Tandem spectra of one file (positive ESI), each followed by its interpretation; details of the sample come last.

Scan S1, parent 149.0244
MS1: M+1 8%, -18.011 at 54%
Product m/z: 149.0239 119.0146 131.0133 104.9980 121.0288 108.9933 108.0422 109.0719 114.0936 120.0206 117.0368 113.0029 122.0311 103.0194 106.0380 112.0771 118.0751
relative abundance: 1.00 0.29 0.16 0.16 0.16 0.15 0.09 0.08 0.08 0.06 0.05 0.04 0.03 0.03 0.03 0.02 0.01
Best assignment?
Neutral losses: H2O to 131.0133, CO to 121.0288, CH2O to 119.0146, 2 H2O to 113.0029. Elutes at 11.8 min. Energy setting: 9.

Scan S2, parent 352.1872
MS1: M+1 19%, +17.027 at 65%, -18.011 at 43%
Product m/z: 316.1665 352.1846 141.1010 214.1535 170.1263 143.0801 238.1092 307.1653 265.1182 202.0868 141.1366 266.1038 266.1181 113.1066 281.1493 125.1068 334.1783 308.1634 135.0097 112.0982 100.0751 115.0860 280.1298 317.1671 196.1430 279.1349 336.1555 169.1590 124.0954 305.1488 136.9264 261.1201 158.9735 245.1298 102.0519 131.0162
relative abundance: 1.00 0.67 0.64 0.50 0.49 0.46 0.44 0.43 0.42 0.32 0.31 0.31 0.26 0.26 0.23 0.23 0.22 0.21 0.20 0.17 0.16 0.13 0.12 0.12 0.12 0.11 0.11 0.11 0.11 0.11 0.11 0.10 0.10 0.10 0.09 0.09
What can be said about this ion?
Neutral losses: CH3NO to 307.1653. By mass alone: 143.0801 C6H11N2O2+, 141.1366 C8H17N2+, 141.1010 C7H13N2O+. Elutes at 11.9 min. Energy setting: 26.

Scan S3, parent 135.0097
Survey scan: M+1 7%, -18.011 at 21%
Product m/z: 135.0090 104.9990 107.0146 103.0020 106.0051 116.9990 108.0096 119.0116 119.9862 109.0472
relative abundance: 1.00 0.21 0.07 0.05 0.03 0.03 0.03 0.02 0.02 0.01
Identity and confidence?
Neutral losses: H2O to 116.9990, CO to 107.0146, CH2O to 104.9990. Candidate ion formulas, none certain: C4H7O3S+ 0.70. If C4H7O3S+: fragment formulas: 116.9990 C4H5O2S+, 107.0146 C3H7O2S+, 104.9990 C3H5O2S+. Elutes at 11.9 min. Energy setting: 8.

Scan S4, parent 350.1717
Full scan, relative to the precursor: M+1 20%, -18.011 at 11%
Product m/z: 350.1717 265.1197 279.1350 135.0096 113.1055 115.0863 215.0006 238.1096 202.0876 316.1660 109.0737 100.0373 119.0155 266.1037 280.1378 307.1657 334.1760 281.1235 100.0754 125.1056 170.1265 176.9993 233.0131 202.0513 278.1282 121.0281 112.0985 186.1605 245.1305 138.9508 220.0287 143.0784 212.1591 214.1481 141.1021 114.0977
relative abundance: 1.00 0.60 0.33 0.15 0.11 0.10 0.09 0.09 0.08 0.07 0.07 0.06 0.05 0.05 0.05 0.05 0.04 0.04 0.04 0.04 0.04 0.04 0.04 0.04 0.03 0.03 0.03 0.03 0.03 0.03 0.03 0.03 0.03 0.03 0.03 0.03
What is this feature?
By mass alone: 170.1265 C8H16N3O+, 125.1056 C7H13N2+. Elutes at 11.9 min. Energy setting: 26.

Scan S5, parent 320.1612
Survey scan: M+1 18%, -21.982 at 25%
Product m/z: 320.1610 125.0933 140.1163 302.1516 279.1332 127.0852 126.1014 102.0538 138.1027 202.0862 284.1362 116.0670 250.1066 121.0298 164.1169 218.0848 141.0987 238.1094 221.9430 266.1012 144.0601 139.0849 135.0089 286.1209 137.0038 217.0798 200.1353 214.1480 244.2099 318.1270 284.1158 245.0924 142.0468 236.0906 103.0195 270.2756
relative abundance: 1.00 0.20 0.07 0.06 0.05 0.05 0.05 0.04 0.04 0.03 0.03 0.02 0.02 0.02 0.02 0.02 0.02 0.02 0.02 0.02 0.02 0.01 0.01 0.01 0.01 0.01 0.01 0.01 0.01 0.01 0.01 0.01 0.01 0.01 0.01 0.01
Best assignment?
By mass alone: 140.1163 C7H14N3+, 139.0849 C7H11N2O+, 127.0852 C6H11N2O+, 126.1014 C6H12N3+, 102.0538 C4H8NO2+. Elutes at 11.9 min. Energy setting: 23.

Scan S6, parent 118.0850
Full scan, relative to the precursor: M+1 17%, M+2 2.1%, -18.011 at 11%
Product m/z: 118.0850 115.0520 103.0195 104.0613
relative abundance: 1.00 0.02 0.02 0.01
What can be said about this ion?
The ion is C5H12NO2+. A better scan would help confirm this. Elutes at 11.9 min. Energy setting: 7.

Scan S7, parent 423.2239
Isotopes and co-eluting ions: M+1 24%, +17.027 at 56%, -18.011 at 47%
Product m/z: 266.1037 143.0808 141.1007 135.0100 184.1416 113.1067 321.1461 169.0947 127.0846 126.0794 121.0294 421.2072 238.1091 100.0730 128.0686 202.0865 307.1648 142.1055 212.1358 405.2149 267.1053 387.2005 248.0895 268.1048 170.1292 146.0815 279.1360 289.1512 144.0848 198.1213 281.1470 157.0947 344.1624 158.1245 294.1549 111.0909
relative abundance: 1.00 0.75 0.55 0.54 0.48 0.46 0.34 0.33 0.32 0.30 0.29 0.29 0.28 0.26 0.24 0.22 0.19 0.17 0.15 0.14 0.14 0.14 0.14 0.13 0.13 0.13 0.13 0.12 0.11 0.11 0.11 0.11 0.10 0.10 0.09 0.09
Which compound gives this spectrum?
Neutral losses: 2 H2O to 387.2005. By mass alone: 141.1007 C7H13N2O+. Elutes at 11.9 min. Energy setting: 31.

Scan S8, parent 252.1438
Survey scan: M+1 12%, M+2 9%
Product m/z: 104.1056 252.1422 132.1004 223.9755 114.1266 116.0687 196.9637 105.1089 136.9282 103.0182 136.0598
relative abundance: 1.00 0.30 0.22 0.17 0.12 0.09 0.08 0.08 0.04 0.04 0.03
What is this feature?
By mass alone: 132.1004 C6H14NO2+, 114.1266 C7H16N+, 104.1056 C5H14NO+. Elutes at 11.9 min. Energy setting: 18.

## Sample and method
Species: Homo sapiens
Acquired on: Agilent 6550 QTOF
Clinical group: unexplained infertility
Method: HILIC positive mode
Material: follicular fluid
Sample metadata: fertility status: UI; sample source: Follicular fluid
Dataset: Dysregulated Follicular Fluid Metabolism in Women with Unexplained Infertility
